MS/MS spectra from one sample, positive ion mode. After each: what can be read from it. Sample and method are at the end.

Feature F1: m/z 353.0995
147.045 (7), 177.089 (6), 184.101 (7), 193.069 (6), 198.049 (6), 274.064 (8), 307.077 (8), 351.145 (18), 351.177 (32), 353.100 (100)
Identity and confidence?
Unknown. Observed at 3.0 min.

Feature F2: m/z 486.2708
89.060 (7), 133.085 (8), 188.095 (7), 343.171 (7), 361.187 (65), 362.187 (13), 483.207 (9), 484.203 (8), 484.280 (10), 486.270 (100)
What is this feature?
Low-mass fragments fit 89.060 C4H9O2+. Observed at 3.3 min.

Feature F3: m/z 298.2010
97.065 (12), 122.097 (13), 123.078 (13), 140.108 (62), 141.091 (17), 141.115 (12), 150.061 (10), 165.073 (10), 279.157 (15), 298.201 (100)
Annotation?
Ion C16H28NO4+, likely [M+H]+ of C16H27NO4; structure open. Observed at 3.7 min.

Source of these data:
Organism or sample type: Homo sapiens
MS platform: maXis
Study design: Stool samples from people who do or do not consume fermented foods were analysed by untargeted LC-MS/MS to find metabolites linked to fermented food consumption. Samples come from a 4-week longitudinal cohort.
Run details: material: feces
Study: Danone fermentation study
